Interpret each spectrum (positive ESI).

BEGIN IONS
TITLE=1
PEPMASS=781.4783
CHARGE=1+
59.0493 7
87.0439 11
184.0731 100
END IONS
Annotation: Small ions: 87.0439 C4H7O2+, 59.0493 C3H7O+. No formula scored well. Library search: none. It comes off at 7.2 min. Energy setting: 27.5.

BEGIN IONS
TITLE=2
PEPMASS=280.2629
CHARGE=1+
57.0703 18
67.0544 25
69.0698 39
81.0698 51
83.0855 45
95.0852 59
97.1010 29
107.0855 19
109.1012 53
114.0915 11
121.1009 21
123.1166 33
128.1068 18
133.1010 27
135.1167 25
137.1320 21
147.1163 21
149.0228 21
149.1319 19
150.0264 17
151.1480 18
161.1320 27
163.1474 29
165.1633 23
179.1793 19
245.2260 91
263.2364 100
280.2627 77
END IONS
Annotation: Tentatively the lipid FA 18:2 amide (C18H33NO, [M+H]+). It comes off at 7.1 min. Energy setting: 27.5.
Assigned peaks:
- m/z 57.0703 C4H9+
- m/z 67.0544 C5H7+
- m/z 69.0698 C5H9+
- m/z 81.0698 C6H9+
- m/z 83.0855 C6H11+
- m/z 95.0852 C7H11+
- m/z 97.1010 C7H13+
- m/z 107.0855 C8H11+
- m/z 109.1012 C8H13+
- m/z 114.0915 C6H12NO+
- m/z 121.1009 C9H13+
- m/z 123.1166 C9H15+
- m/z 128.1068 C7H14NO+
- m/z 133.1010 C10H13+
- m/z 135.1167 C10H15+
- m/z 137.1320 C10H17+
- m/z 147.1163 C11H15+
- m/z 149.1319 C11H17+
- m/z 151.1480 C11H19+
- m/z 163.1474 C12H19+
- m/z 165.1633 C12H21+
- m/z 179.1793 C13H23+
- m/z 245.2260 C18H29+ (loss of H2O + NH3)
- m/z 263.2364 C18H31O+ (loss of NH3)
- m/z 280.2627 C18H34NO+ precursor

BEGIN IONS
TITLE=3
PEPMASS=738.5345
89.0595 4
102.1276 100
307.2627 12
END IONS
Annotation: Ranked ion formulas (unconfirmed): C38H76NO12+ 0.85. Assuming C38H76NO12+: fragments: 307.2627 C20H35O2+, 89.0595 C4H9O2+. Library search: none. The spectrum may be mixed. It comes off at 6.8 min. Energy setting: 27.5.

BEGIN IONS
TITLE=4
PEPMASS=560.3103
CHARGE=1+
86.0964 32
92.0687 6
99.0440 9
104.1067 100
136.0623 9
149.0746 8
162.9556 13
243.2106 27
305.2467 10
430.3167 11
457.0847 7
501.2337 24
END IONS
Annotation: Probably LPC 18:1, C26H52NO7P, as [M+K]+. It comes off at 6.9 min. Energy setting: 27.5.
Assigned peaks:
- m/z 86.0964 C5H12N+
- m/z 99.0440 C5H7O2+
- m/z 104.1067 C5H14NO+
- m/z 162.9556 C2H5KO4P+
- m/z 243.2106 C18H27+
- m/z 305.2467 C20H33O2+

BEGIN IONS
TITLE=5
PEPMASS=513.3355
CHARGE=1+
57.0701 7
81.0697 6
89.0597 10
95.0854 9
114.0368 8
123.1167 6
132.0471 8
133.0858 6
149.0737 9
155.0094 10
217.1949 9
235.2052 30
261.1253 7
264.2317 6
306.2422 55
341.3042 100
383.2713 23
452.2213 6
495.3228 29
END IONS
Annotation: Small ions: 133.0858 C6H13O3+, 123.1167 C9H15+, 95.0854 C7H11+, 89.0597 C4H9O2+, 81.0697 C6H9+, 57.0701 C4H9+. Ranked ion formulas (unconfirmed): C27H49N2O5S+ 0.31. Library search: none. It comes off at 7.0 min. Energy setting: 27.5.

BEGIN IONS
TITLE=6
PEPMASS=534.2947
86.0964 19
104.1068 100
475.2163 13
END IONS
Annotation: Small ions: 104.1068 C5H14NO+, 86.0964 C5H12N+. No formula scored well. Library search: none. It comes off at 6.9 min. Energy setting: 27.5.

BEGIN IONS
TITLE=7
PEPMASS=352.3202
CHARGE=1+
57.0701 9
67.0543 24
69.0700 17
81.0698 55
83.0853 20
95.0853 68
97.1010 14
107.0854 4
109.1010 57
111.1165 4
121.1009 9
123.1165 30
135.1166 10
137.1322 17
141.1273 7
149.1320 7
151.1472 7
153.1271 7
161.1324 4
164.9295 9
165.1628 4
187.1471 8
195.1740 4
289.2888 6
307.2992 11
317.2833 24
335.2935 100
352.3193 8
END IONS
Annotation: Tentatively the lipid FA 22:3 (C22H38O2, [M+NH4]+). It comes off at 6.8 min. Energy setting: 27.5.
Assigned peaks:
- m/z 57.0701 C4H9+
- m/z 67.0543 C5H7+
- m/z 69.0700 C5H9+
- m/z 81.0698 C6H9+
- m/z 83.0853 C6H11+
- m/z 95.0853 C7H11+
- m/z 97.1010 C7H13+
- m/z 107.0854 C8H11+
- m/z 109.1010 C8H13+
- m/z 111.1165 C8H15+
- m/z 121.1009 C9H13+
- m/z 123.1165 C9H15+
- m/z 135.1166 C10H15+
- m/z 137.1322 C10H17+
- m/z 141.1273 C9H17O+
- m/z 149.1320 C11H17+
- m/z 151.1472 C11H19+
- m/z 153.1271 C10H17O+
- m/z 161.1324 C12H17+
- m/z 165.1628 C12H21+
- m/z 187.1471 C14H19+
- m/z 195.1740 C13H23O+
- m/z 289.2888 C21H37+ (loss of CH5NO2)
- m/z 307.2992 C21H39O+ (loss of CH3NO)
- m/z 317.2833 C22H37O+ (loss of H2O + NH3)
- m/z 335.2935 C22H39O2+ (loss of NH3)
- m/z 352.3193 C22H42NO2+ precursor

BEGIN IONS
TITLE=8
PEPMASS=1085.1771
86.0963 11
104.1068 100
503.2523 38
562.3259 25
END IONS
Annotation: Small ions: 104.1068 C5H14NO+, 86.0963 C5H12N+. No formula scored well. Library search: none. It comes off at 7.5 min. Energy setting: 27.5.

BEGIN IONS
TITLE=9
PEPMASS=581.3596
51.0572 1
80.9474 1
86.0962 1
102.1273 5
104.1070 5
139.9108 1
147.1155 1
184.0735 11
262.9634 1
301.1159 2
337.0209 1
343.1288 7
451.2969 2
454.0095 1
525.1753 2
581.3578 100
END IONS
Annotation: Small ions: 104.1070 C5H14NO+, 102.1273 C6H16N+, 86.0962 C5H12N+. No formula scored well. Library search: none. It comes off at 6.8 min. Energy setting: 27.5.

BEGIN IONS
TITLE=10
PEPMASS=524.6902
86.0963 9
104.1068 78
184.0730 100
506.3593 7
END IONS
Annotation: Small ions: 104.1068 C5H14NO+, 86.0963 C5H12N+. No formula scored well. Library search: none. The spectrum may be mixed. It comes off at 7.5 min. Energy setting: 27.5.

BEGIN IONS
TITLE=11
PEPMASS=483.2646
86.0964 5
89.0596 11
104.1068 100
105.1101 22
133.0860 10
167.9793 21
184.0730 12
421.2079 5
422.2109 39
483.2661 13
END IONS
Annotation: Small ions: 133.0860 C6H13O3+, 104.1068 C5H14NO+, 89.0596 C4H9O2+, 86.0964 C5H12N+. No formula scored well. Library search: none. The spectrum may be mixed. It comes off at 6.9 min. Energy setting: 27.5.

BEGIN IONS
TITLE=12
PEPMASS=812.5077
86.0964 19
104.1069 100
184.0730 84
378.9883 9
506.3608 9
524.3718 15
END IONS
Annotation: Small ions: 104.1069 C5H14NO+, 86.0964 C5H12N+. No formula scored well. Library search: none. It comes off at 7.5 min. Energy setting: 27.5.

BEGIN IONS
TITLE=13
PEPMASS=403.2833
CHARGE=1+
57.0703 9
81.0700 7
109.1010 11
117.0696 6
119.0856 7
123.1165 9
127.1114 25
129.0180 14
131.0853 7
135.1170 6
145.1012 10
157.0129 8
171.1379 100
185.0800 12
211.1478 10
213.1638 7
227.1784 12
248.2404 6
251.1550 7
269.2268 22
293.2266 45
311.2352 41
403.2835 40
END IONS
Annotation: Ion formula probably C25H39O4+. It comes off at 6.8 min. Energy setting: 27.5.
Assigned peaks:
- m/z 57.0703 C4H9+
- m/z 81.0700 C6H9+
- m/z 109.1010 C8H13+
- m/z 117.0696 C9H9+
- m/z 119.0856 C9H11+
- m/z 123.1165 C9H15+
- m/z 127.1114 C8H15O+
- m/z 129.0180 C5H5O4+
- m/z 131.0853 C10H11+
- m/z 135.1170 C10H15+
- m/z 145.1012 C11H13+
- m/z 171.1379 C10H19O2+
- m/z 185.0800 C9H13O4+
- m/z 211.1478 C16H19+
- m/z 213.1638 C16H21+
- m/z 227.1784 C17H23+
- m/z 269.2268 C20H29+
- m/z 293.2266 C22H29+
- m/z 403.2835 C25H39O4+ precursor
Structure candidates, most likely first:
- CCC(=O)OC1CCC2C3CCC45CC6(O)CC(CC(C6)C4(C)C3CCC12C)O5 as [M+H]+ (0.10)
- CCOC(=O)C(CC1CCC2C3CCC4=CCCCC4(C)C3CCC12C)C(=O)O as [M+H]+ (0.04)
- COC1CC(=O)C2(C)C1C(OC(C)=O)CC1C3(C)CCC(O)C(C)(C)C3CCC12C as [M+H-H2O]+ (0.03)
- other (0.83)

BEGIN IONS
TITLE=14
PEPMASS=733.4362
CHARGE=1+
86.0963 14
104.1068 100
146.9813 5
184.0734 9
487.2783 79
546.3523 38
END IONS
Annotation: Small ions: 104.1068 C5H14NO+, 86.0963 C5H12N+. Ranked ion formulas (unconfirmed): C38H61N4O10+ 0.12. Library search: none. It comes off at 7.4 min. Energy setting: 27.5.

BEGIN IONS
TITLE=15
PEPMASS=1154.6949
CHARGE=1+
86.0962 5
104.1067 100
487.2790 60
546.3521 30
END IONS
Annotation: Small ions: 104.1067 C5H14NO+, 86.0962 C5H12N+. No formula scored well. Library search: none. It comes off at 7.5 min. Energy setting: 27.5.

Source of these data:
Instrument: Thermo Q Exactive Orbitrap
This injection: run type: pooled QC; method: positive mode; treatment: High Fat Diet; sample source: Heart; material: Heart; genotype: CHCHD10 S55L Het
Project: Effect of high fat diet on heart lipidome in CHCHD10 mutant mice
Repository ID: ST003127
